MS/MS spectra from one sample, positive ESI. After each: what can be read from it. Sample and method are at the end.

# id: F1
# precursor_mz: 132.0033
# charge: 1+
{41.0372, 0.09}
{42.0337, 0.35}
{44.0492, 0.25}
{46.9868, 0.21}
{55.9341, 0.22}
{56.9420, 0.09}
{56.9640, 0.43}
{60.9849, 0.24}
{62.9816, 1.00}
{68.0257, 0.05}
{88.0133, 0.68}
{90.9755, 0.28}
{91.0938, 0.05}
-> Likely inorganic or metal-containing ion. Confidence 0.80. It comes off at 5.0 min.

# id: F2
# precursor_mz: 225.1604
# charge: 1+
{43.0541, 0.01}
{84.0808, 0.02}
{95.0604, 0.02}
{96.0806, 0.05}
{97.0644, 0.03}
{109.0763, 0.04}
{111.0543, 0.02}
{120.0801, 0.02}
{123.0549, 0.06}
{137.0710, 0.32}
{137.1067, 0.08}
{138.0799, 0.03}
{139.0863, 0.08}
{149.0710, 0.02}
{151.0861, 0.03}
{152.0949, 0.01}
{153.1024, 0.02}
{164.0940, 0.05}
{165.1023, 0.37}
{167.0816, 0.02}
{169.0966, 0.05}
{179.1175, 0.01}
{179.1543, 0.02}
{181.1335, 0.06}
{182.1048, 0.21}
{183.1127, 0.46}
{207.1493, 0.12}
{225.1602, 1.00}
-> Main product ions: 207.1493 C12H19N2O+, 183.1127 C9H15N2O2+, 165.1023 C9H13N2O+, 139.0863 C7H11N2O+, 137.1067 C8H13N2+, 137.0710 C7H9N2O+. Best ion formula, uncertain: C12H21N2O2+. Confidence 0.85. It comes off at 5.1 min.

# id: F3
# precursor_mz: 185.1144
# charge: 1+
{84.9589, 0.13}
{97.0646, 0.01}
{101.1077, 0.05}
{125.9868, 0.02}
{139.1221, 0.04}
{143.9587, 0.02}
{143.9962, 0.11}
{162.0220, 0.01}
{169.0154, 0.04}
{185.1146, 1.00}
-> Likely inorganic or metal-containing ion. This scan alone may not settle the call. Confidence 0.78. It comes off at 5.1 min.

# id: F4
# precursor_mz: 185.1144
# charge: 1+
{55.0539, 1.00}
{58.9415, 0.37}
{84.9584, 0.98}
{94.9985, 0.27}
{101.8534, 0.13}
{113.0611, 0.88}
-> Likely inorganic or metal-containing ion. This scan alone may not settle the call. Confidence 0.78. It comes off at 5.1 min.

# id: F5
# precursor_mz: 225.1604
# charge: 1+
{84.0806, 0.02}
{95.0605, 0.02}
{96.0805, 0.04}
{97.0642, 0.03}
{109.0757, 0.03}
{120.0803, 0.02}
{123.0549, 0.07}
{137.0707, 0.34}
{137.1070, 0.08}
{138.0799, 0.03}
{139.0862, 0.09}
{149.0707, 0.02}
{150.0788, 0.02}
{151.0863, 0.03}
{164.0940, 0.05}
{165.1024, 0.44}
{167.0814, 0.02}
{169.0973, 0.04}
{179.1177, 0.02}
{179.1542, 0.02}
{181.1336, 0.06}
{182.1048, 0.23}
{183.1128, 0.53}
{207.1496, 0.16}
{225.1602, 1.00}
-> Main product ions: 183.1128 C9H15N2O2+, 165.1024 C9H13N2O+. Best ion formula, uncertain: C12H21N2O2+. Confidence 0.85. It comes off at 5.1 min.

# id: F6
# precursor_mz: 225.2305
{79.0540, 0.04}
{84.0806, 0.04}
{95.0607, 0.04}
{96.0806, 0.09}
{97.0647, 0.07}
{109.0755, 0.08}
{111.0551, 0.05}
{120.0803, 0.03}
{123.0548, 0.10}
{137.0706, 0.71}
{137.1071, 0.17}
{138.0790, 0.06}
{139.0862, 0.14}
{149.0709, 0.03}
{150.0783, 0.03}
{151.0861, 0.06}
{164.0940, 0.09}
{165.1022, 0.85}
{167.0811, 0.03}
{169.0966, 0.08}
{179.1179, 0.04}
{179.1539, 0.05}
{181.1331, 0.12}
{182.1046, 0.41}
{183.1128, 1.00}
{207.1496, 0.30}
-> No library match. No confident formula. By mass alone: 96.0806 C6H10N+. It comes off at 5.1 min.

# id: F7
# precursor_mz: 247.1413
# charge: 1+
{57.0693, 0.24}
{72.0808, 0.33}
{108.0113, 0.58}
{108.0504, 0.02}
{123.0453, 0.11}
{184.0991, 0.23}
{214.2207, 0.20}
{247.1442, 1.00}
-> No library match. No confident formula. By mass alone: 72.0808 C4H10N+, 57.0693 C4H9+. It comes off at 5.1 min.

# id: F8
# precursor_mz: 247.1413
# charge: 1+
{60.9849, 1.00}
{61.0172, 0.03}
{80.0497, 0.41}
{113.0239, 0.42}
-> Composition C12H20N2NaO2+; not identified further. This ion alone may not settle the call. Some main peaks are unassigned, so the spectrum may be mixed. It comes off at 5.1 min.

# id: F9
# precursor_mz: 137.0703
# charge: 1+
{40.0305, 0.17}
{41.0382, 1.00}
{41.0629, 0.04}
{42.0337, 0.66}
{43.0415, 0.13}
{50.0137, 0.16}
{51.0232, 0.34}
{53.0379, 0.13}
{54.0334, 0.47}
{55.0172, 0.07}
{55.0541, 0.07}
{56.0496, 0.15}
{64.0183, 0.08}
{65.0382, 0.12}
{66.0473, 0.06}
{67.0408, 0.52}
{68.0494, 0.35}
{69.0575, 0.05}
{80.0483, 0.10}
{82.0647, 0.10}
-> Composition C7H9N2O+; not identified further. This scan alone may not settle the call. Confidence 0.97. It comes off at 5.1 min.

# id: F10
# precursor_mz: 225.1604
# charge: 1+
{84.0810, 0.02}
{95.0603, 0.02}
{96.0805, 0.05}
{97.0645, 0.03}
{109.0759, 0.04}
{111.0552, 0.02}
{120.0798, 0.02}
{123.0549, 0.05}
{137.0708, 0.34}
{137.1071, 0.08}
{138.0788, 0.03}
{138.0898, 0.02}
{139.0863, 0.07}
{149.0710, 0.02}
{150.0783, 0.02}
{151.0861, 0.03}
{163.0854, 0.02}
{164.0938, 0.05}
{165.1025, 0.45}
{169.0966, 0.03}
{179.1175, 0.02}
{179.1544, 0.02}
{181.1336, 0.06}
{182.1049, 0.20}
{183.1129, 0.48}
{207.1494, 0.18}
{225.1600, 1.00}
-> Main product ions: 207.1494 C12H19N2O+, 183.1129 C9H15N2O2+, 165.1025 C9H13N2O+, 139.0863 C7H11N2O+, 137.1071 C8H13N2+, 137.0708 C7H9N2O+. Best ion formula, uncertain: C12H21N2O2+. Confidence 0.85. It comes off at 5.1 min.

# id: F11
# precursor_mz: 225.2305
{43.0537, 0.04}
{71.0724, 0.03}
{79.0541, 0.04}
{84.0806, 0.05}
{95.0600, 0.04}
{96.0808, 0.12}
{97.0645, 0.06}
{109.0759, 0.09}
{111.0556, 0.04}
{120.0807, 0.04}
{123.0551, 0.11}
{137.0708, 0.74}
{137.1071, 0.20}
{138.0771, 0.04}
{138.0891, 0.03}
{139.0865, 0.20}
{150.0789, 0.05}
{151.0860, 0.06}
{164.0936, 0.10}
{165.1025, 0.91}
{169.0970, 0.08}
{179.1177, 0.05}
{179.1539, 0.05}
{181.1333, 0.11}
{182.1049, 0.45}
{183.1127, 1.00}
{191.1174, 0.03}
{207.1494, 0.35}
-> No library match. No confident formula. By mass alone: 84.0806 C5H10N+. It comes off at 5.1 min.

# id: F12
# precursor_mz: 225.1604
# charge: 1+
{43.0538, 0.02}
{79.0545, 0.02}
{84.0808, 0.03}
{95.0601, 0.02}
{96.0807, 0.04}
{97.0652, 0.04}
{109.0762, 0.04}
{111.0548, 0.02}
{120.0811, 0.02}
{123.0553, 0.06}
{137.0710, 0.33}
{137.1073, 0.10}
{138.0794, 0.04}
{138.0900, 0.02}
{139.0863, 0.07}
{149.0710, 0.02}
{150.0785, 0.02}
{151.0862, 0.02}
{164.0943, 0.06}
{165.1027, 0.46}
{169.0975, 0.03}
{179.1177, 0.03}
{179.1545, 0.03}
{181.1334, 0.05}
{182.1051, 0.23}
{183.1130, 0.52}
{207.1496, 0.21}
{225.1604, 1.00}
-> Best ion formula, uncertain: C12H21N2O2+. Confidence 0.85. It comes off at 5.1 min.

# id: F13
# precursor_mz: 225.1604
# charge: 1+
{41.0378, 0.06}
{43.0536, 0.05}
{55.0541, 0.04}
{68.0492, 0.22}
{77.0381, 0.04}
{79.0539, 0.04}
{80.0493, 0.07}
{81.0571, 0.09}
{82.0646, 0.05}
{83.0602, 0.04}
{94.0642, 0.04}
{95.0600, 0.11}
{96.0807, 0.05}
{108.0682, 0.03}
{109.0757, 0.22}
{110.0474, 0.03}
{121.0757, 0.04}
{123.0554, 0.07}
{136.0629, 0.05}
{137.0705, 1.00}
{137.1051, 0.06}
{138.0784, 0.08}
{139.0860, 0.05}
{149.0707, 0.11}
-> Ion C12H21N2O2+, likely [M+H]+ of C12H20N2O2; structure open. Confidence 0.81. It comes off at 5.1 min.
Ranked candidates for C12H20N2O2 [M+H]+: Aspergillic acid, CCC(C)c1cnc(CC(C)C)c(=O)n1O (0.50); 3,6-di(butan-2-yl)-1-hydroxypyrazin-2-one, CCC(C)c1ncc(C(C)CC)n(O)c1=O (0.09); not listed (0.41)

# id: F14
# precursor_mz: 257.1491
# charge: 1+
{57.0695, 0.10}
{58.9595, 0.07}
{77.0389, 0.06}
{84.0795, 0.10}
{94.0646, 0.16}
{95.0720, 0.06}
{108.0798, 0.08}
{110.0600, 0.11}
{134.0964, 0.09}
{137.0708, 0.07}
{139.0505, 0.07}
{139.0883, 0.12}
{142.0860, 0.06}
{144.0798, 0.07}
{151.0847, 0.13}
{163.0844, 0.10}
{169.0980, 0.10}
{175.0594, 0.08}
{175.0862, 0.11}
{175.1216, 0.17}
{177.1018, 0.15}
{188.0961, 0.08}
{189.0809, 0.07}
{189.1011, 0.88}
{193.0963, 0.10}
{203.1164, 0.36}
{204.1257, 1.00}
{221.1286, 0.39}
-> Ion C12H21N2O4+, likely [M+H]+ of C12H20N2O4; structure open. Class: Diazines. Confidence 0.73. It comes off at 5.2 min.

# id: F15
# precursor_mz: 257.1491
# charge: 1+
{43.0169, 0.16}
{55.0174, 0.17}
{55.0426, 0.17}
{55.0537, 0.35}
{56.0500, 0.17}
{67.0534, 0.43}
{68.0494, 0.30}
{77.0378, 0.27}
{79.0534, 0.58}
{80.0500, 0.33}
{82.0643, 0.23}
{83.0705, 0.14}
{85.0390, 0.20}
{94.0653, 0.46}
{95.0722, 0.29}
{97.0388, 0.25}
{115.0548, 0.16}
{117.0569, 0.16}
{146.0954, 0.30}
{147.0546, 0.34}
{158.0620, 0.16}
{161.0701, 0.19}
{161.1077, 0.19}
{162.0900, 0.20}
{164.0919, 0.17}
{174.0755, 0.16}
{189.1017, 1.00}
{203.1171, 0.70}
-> Ion C12H21N2O4+, likely [M+H]+ of C12H20N2O4; structure open. Class: Diazines. This scan alone may not settle the call. Confidence 0.89. It comes off at 5.2 min.

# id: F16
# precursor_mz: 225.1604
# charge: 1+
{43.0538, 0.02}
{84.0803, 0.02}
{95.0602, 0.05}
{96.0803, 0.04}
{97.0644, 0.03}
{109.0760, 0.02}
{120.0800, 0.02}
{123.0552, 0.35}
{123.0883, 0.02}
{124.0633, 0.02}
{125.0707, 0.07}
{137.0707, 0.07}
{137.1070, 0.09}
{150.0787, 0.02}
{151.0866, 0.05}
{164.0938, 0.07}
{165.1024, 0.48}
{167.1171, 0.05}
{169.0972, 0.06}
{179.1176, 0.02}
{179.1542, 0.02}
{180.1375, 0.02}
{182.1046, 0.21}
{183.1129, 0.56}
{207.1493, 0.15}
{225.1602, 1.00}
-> Fragments: 183.1129 C9H15N2O2+, 165.1024 C9H13N2O+, 123.0552 C6H7N2O+. Best ion formula, uncertain: C12H21N2O2+. Confidence 0.85. It comes off at 5.2 min.

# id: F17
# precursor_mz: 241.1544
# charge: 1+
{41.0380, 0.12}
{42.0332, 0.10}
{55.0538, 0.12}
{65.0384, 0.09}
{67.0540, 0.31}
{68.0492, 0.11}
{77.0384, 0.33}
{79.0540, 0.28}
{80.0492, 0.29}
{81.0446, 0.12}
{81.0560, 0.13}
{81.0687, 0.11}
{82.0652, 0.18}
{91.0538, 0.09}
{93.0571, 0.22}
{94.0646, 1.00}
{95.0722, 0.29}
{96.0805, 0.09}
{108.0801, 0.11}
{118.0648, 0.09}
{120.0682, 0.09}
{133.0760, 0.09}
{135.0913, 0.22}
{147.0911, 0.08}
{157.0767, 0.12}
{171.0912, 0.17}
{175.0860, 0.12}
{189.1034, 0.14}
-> Ion C12H21N2O3+, likely [M+H]+ of C12H20N2O3; structure open. Confidence 0.81. It comes off at 5.2 min.

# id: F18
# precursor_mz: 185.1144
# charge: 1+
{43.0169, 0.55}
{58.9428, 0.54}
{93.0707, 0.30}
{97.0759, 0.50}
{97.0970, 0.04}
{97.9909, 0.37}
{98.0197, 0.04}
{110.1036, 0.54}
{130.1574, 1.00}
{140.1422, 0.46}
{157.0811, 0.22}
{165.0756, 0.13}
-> Composition C8H18NaO3+; not identified further. This ion alone may not settle the call. Some main peaks are unassigned, so the spectrum may be mixed. It comes off at 5.2 min.

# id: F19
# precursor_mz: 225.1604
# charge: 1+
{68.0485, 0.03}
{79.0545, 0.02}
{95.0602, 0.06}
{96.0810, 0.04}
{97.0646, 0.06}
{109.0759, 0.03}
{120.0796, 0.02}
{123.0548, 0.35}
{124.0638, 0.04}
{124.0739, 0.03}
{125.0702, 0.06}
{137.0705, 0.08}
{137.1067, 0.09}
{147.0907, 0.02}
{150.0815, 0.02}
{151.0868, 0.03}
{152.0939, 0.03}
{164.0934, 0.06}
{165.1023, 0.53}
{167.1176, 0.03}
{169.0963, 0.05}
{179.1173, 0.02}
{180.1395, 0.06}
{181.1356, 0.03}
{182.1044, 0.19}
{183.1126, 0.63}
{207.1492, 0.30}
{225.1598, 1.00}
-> Best ion formula, uncertain: C12H21N2O2+. Confidence 0.85. It comes off at 5.2 min.

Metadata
Sample origin: Aspergillus section Flavi
Mass spectrometer: Agilent Quadrupole Time-of-Flight LC/MS
Time: 7 days
Medium: Czapek yeast agar (CYA)
Extract: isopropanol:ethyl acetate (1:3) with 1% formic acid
Material: agar culture plugs
Title: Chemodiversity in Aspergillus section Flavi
